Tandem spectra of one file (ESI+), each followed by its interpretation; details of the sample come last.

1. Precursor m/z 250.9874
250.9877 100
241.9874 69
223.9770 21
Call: Reads as inorganic or metal-containing ion. Confidence 0.80. RT = 4726 s

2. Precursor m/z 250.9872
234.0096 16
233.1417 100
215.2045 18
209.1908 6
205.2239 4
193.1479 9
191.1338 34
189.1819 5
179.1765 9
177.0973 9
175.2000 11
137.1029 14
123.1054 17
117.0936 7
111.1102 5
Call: Reads as inorganic or metal-containing ion. This scan alone may not settle the call. Confidence 0.78. RT = 4668 s

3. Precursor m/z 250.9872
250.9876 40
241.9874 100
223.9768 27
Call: Reads as inorganic or metal-containing ion. Confidence 0.80. RT = 4606 s

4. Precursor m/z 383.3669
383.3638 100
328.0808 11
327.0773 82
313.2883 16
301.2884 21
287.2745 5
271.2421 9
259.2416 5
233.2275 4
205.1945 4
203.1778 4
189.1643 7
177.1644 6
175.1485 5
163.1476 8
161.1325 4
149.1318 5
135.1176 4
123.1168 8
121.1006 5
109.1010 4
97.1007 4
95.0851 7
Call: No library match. No formula scored well. Fragments with one fitting formula: 163.1476 C12H19+, 149.1318 C11H17+, 123.1168 C9H15+, 121.1006 C9H13+, 109.1010 C8H13+, 95.0851 C7H11+. RT = 4572 s

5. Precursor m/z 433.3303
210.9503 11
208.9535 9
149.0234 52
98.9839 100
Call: Best ion formula, uncertain: C27H45O4+. Much of the strong signal is not assigned to this ion. RT = 4719 s

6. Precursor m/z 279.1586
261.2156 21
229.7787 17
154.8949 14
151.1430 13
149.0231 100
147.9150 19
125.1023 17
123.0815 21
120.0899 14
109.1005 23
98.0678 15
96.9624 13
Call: C16H23O4+; most likely C16H22O4 as [M+H]+. No structure assigned. RT = 4645 s

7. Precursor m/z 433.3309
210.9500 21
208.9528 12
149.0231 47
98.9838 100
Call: Best ion formula, uncertain: C27H45O4+. Much of the strong signal is not assigned to this ion. RT = 4658 s

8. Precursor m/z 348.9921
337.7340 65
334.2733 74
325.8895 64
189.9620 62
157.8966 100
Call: Reads as inorganic or metal-containing ion. Confidence 0.65. RT = 4624 s

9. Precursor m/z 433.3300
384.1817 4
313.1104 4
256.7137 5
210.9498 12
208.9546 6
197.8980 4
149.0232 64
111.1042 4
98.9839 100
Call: Best ion formula, uncertain: C27H45O4+. Much of the strong signal is not assigned to this ion. RT = 4597 s

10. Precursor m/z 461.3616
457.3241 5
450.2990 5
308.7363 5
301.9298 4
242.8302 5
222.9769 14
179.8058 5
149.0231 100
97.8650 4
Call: Best ion formula, uncertain: C29H49O4+. Confidence 0.71. RT = 4684 s.
Assigned peaks: 149.0231: C8H5O3+
Possible structures for C29H48O4 [M+H]+ (probability): 0.17 1-O-decyl 2-O-undecyl benzene-1,2-dicarboxylate, CCCCCCCCCCCOC(=O)c1ccccc1C(=O)OCCCCCCCCCC | 0.06 1-O-decyl 2-O-(9-methyldecyl) benzene-1,2-dicarboxylate, CCCCCCCCCCOC(=O)c1ccccc1C(=O)OCCCCCCCCC(C)C | 0.05 1-O-hexadecyl 2-O-(3-methylbutyl) benzene-1,2-dicarboxylate, CCCCCCCCCCCCCCCCOC(=O)c1ccccc1C(=O)OCCC(C)C | 0.04 CCCCCCCCCCCCCCOC(=O)c1ccccc1C(=O)OC(C)CCC(C)C | 0.04 2-O-(8-methylnonyl) 1-O-undecyl benzene-1,2-dicarboxylate, CCCCCCCCCCCOC(=O)c1ccccc1C(=O)OCCCCCCCC(C)C | 0.64 not listed

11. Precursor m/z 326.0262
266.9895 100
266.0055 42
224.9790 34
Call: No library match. Candidate ion formulas, none certain: C14H7F3NO5+ (score 0.33, explains 90%). Neutral losses: C2H4O2 to 266.0055. RT = 4682 s

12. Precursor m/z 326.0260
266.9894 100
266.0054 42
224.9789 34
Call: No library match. Candidate ion formulas, none certain: C14H7F3NO5+ (score 0.17, explains 87%). Neutral losses: C2H4O2 to 266.0054. RT = 4621 s

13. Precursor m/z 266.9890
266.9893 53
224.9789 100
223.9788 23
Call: Reads as inorganic or metal-containing ion. Confidence 0.80. RT = 4680 s

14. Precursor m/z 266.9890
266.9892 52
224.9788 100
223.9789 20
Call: Reads as inorganic or metal-containing ion. Confidence 0.80. RT = 4619 s

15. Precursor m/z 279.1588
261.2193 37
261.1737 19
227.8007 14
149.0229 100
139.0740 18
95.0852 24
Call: Ion formula C16H23O4+; adduct and structure open. Likely class: Benzene and substituted derivatives. This scan alone may not settle the call. Confidence 0.94. RT = 4705 s.
Assigned peaks: 149.0229: C8H5O3+ | 95.0852: C7H11+
Possible structures for C16H22O4 [M+H]+ (probability): 0.14 Octyl hydrogen phthalate, CCCCCCCCOC(=O)c1ccccc1C(=O)O | 0.05 Diisobutyl phthalate, CC(C)COC(=O)c1ccccc1C(=O)OCC(C)C | 0.03 Dibutyl phthalate, CCCCOC(=O)c1ccccc1C(=O)OCCCC | 0.78 not listed

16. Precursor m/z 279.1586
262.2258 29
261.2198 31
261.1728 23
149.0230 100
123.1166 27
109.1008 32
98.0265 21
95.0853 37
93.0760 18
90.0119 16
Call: C16H23O4+; most likely C16H22O4 as [M+H]+. No structure assigned. This scan alone may not settle the call. Confidence 0.89. RT = 4584 s.
Assigned peaks: 149.0230: C8H5O3+ | 123.1166: C9H15+ | 109.1008: C8H13+ | 95.0853: C7H11+
Possible structures for C16H22O4 [M+H]+ (probability): 0.27 Dibutyl phthalate, CCCCOC(=O)c1ccccc1C(=O)OCCCC | 0.03 Octyl hydrogen phthalate, CCCCCCCCOC(=O)c1ccccc1C(=O)O | 0.03 Diisobutyl phthalate, CC(C)COC(=O)c1ccccc1C(=O)OCC(C)C | 0.67 not listed

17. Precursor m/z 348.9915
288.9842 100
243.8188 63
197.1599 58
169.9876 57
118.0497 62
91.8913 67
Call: Reads as inorganic or metal-containing ion. Confidence 0.65. RT = 4686 s

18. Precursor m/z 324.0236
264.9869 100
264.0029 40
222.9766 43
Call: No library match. Candidate ion formulas, none certain: C11H12NNaO7P+ (score 0.31, explains 77%); C6H16NO10P2+ (score 0.11, explains 77%). Neutral losses: C2H4O2 to 264.0029. RT = 4675 s

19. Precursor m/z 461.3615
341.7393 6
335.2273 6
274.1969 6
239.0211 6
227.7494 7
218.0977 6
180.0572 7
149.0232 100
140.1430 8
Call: Best ion formula, uncertain: C29H49O4+. Confidence 0.71. RT = 4622 s.
Assigned peaks: 149.0232: C8H5O3+
Possible structures for C29H48O4 [M+H]+ (probability): 0.17 1-O-decyl 2-O-undecyl benzene-1,2-dicarboxylate, CCCCCCCCCCCOC(=O)c1ccccc1C(=O)OCCCCCCCCCC | 0.07 1-O-decyl 2-O-(9-methyldecyl) benzene-1,2-dicarboxylate, CCCCCCCCCCOC(=O)c1ccccc1C(=O)OCCCCCCCCC(C)C | 0.04 CCCCCCCCCCCCCCOC(=O)c1ccccc1C(=O)OC(C)CCC(C)C | 0.04 2-O-(8-methylnonyl) 1-O-undecyl benzene-1,2-dicarboxylate, CCCCCCCCCCCOC(=O)c1ccccc1C(=O)OCCCCCCCC(C)C | 0.04 1-O-butyl 2-O-heptadecyl benzene-1,2-dicarboxylate, CCCCCCCCCCCCCCCCCOC(=O)c1ccccc1C(=O)OCCCC | 0.64 not listed

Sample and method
Organism or sample type: Homo sapiens
Mass spectrometer: LTQ Orbitrap Velos
Run details: method: lipidomics, positive mode; material: Calu-3 2B4 cells; treatment: MERS-CoV expressing RFP infection; time: 12 hours
Dataset: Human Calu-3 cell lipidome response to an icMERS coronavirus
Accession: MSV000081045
